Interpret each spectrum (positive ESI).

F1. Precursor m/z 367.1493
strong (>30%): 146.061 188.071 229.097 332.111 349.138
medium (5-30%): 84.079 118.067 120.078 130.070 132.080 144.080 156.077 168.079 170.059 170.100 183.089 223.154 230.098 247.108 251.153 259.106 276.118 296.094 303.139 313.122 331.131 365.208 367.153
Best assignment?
Peaks explained: 349.138 C17H21N2O6+, 332.111 C17H18NO6+, 331.131 C17H19N2O5+, 229.097 C13H13N2O2+, 188.071 C11H10NO2+, 146.061 C9H8NO+. Likely 1-beta-D-Glucopyranosyl-L-tryptophan, NC(Cc1cn(C2OC(CO)C(O)C(O)C2O)c2ccccc12)C(=O)O or a close isomer (C17H22N2O7, [M+H]+). Confidence 0.72. Retention time: 45 s.
Structure candidates for C17H22N2O7 [M+H]+, most likely first: 1-beta-D-Glucopyranosyl-L-tryptophan, NC(Cc1cn(C2OC(CO)C(O)C(O)C2O)c2ccccc12)C(=O)O, p=0.10; Tryptophan 2-C-mannoside, NC(Cc1c(C2OC(CO)C(O)C(O)C2O)[nH]c2ccccc12)C(=O)O, p=0.10; other, p=0.80

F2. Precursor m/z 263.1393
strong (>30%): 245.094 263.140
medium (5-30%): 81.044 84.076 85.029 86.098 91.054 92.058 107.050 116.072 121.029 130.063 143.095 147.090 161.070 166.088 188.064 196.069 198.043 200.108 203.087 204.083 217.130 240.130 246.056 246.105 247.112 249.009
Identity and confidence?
Ion formula probably C14H19N2O3+. This scan alone may not settle the call. Retention time: 63 s.

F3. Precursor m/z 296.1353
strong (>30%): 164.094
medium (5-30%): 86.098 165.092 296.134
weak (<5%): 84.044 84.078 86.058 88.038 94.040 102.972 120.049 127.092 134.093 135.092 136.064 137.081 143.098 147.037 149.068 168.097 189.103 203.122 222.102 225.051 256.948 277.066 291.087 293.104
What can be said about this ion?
[M+H]+ of C12H17N5O4; a weak lead is N6,N6-Dimethyladenosine, CN(C)c1ncnc2c1ncn2C1OC(CO)C(O)C1O or something close to it. Confidence 0.63. Retention time: 58 s.
Structure candidates for C12H17N5O4 [M+H]+, most likely first: n6-ethyladenosine, CCNc1ncnc2c1ncn2C1OC(CO)C(O)C1O, p=0.30; N6,N6-Dimethyladenosine, CN(C)c1ncnc2c1ncn2C1OC(CO)C(O)C1O, p=0.07; other, p=0.63

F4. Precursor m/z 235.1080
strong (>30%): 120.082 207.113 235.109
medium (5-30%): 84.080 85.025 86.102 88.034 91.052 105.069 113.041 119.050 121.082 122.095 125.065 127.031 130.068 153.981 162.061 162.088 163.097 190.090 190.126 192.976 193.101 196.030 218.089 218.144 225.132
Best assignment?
Peaks explained: 207.113 C11H15N2O2+, 120.082 C8H10N+, 119.050 C8H7O+, 105.069 C8H9+, 84.080 C5H10N+. Likely formula C12H14N2O3 ([M+H]+, ion C12H15N2O3+). Confidence 0.88. Retention time: 59 s.
Structure candidates, most likely first: CYCLO(-PHE-SER), O=C1NC(Cc2ccccc2)C(=O)NC1CO as [M+H]+, p=0.10; Ser-phe, NC(CO)C(=O)NC(Cc1ccccc1)C(=O)O as [M+H-H2O]+, p=0.05; other, p=0.85

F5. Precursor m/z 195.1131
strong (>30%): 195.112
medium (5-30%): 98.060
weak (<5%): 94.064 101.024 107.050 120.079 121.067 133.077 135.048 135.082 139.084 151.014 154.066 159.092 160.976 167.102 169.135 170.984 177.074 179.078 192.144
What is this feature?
Main product ions: 133.077 C8H9N2+, 98.060 C5H8NO+. Ion formula probably C10H15N2O2+. Retention time: 51 s.

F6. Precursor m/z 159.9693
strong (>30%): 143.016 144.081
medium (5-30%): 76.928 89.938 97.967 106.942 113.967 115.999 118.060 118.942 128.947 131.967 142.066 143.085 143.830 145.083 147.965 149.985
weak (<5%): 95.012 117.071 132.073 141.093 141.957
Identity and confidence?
Ion formula probably C4H2NO4S+. This spectrum alone may not be enough to confirm it. Much of the strong signal is not assigned to this ion. Retention time: 64 s.

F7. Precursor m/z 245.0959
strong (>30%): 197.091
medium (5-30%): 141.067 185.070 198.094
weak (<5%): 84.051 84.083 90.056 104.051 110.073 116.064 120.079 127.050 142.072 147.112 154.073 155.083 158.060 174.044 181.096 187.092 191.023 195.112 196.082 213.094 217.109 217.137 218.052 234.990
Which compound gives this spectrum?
Peaks explained: 197.091 C9H13N2O3+, 141.067 C6H9N2O2+. [M+H]+ of C10H16N2O3S; a weak lead is CSCCC1NC(=O)C2CC(O)CN2C1=O or something close to it. Confidence 0.56. Retention time: 55 s.
Structure candidates for C10H16N2O3S [M+H]+, most likely first: CSCCC1NC(=O)C2CC(O)CN2C1=O, p=0.56; other, p=0.44

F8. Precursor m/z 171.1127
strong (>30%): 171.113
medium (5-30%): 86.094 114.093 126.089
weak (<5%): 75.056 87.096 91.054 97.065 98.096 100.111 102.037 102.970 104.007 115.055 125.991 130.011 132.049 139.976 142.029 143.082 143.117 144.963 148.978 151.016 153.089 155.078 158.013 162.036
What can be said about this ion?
Fragments: 143.117 C7H15N2O+, 143.082 C6H11N2O2+, 100.111 C6H14N+, 97.065 C6H9O+, 91.054 C7H7+, 75.056 C2H7N2O+. Likely formula C8H14N2O2 ([M+H]+, ion C8H15N2O2+). Retention time: 54 s.

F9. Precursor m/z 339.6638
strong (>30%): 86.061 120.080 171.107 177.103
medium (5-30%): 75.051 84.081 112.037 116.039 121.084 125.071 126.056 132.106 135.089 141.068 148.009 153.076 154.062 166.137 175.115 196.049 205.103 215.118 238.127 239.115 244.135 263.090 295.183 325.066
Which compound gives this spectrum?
Low-mass fragments fit 120.080 C8H10N+, 86.061 C4H8NO+, 84.081 C5H10N+. Retention time: 59 s.

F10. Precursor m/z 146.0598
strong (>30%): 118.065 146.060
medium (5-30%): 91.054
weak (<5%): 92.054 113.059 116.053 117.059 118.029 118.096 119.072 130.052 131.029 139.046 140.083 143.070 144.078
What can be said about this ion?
Ion formula C9H8NO+; adduct and structure open. This scan alone may not settle the call. Confidence 0.98. Retention time: 49 s.

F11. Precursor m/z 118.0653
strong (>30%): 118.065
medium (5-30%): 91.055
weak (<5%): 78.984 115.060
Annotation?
Ion formula probably C8H8N+. Confidence 0.89. Retention time: 52 s.

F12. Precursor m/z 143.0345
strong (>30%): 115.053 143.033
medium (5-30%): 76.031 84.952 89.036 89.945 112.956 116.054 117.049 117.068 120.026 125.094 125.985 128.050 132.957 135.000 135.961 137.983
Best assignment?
Ion formula probably C6H7O4+. This scan alone may not settle the call. Retention time: 46 s.

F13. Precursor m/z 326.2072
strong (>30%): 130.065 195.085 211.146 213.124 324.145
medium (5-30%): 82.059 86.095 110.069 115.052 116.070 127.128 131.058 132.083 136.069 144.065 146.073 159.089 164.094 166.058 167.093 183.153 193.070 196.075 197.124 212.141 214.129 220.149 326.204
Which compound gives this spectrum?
Fragments: 213.124 C10H17N2O3+, 130.065 C9H8N+. Likely formula C16H27N3O4 ([M+H]+, ion C16H28N3O4+). Confidence 0.84. Retention time: 52 s.
Structure candidates for C16H27N3O4 [M+H]+, most likely first: Ile-Pro-Pro, CCC(C)C(N)C(=O)N1CCCC1C(=O)N1CCCC1C(=O)O, p=0.38; Leu-Pro-Pro, CC(C)CC(N)C(=O)N1CCCC1C(=O)N1CCCC1C(=O)O, p=0.23; other, p=0.39

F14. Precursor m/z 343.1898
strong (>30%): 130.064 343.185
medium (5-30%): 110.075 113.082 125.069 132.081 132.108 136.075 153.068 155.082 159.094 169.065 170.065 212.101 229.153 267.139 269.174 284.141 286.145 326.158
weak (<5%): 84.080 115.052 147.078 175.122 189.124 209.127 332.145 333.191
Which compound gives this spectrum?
Ion formula probably C17H23N6O2+. This scan alone may not settle the call. Confidence 0.53. Retention time: 51 s.
Structure candidates for C17H22N6O2 [M+H]+, most likely first: NC(N)=NCCCC1NC(=O)C(Cc2c[nH]c3ccccc23)NC1=O, p=0.27; other, p=0.73

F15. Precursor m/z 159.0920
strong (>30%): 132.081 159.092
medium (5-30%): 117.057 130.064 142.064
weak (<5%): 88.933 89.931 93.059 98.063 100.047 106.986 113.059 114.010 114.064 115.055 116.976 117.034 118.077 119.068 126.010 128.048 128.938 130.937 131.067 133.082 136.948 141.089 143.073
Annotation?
Likely formula C10H10N2 ([M+H]+, ion C10H11N2+). This scan alone may not settle the call. Confidence 0.90. Retention time: 51 s.
Structure candidates for C10H10N2 [M+H]+, most likely first: 1,2,3,4-tetrahydropyrrolo[2,3-b]indole, c1ccc2c3c([nH]c2c1)NCC3, p=0.26; 4-(1H-pyridin-4-ylidene)-1H-pyridine, C1=CC(=C2C=CNC=C2)C=CN1, p=0.06; 3-(aziridin-2-yl)-1H-indole, c1ccc2c(C3CN3)c[nH]c2c1, p=0.04; 1,2,3,4-tetrahydropyrrolo[3,4-b]indole, c1ccc2c3c([nH]c2c1)CNC3, p=0.04; 2-(1H-indol-3-yl)ethanimine, N=CCc1c[nH]c2ccccc12, p=0.03; other, p=0.57

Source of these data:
Species named by the depositors: Homo sapiens
Instrument: maXis
This injection: medium: reinforced clostridial medium; setting: anaerobic; material: culture supernatant; method: C18 reverse phase, positive ESI, maXis Impact HD; extract: SPE, 100% methanol elution; strain: Prevotella melaninogenica D18
Study: HMP cultures full set
